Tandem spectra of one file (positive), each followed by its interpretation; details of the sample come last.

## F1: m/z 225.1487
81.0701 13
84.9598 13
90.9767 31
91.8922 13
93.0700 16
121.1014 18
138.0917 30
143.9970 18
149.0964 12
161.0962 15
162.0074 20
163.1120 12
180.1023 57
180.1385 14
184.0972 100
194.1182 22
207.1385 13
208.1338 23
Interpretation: Tentative composition C13H21O3+. Much of the strong signal is not assigned to this ion. Retention 186 s.

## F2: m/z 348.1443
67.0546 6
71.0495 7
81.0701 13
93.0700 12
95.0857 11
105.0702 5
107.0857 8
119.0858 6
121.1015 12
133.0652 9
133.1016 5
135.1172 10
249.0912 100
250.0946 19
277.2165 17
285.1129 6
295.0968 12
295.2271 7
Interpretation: Likely formula C18H18O6 ([M+NH4]+, ion C18H22NO6+). A better scan would help confirm this. Retention 187 s.
Fragment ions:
  295.0968 = C18H15O4+ (2 H2O + NH3 lost)
  285.1129 = C17H17O4+ (CH5NO2 lost)
  249.0912 = C17H13O2+ (CH9NO4 lost)
  135.1172 = C10H15+
  133.1016 = C10H13+
  133.0652 = C9H9O+
  121.1015 = C9H13+
  119.0858 = C9H11+
  107.0857 = C8H11+
  105.0702 = C8H9+
  95.0857 = C7H11+
  93.0700 = C7H9+
  81.0701 = C6H9+
  71.0495 = C4H7O+
  67.0546 = C5H7+

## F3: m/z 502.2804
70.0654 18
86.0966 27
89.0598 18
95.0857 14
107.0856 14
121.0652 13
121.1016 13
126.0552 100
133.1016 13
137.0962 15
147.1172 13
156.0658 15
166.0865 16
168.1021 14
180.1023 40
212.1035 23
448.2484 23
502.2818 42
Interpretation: Tentative composition C28H40NO7+. Retention 188 s.
Fragment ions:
  502.2818 = precursor
  448.2484 = C28H34NO4+ (3 H2O lost)
  180.1023 = C10H14NO2+
  168.1021 = C9H14NO2+
  166.0865 = C9H12NO2+
  156.0658 = C7H10NO3+
  147.1172 = C11H15+
  137.0962 = C9H13O+
  133.1016 = C10H13+
  126.0552 = C6H8NO2+
  121.1016 = C9H13+
  121.0652 = C8H9O+
  107.0856 = C8H11+
  95.0857 = C7H11+
  86.0966 = C5H12N+
  70.0654 = C4H8N+

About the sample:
Organism or sample type: Homo sapiens
Instrument: Q Exactive
Preparation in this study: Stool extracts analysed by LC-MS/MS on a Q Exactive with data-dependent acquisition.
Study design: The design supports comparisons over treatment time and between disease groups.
Clinical group: inflammatory bowel disease
Time: week 2
Material: feces
Title: Untargeted Metabolomics Samples UCSD
Tags: untargeted metabolomics, LCMS
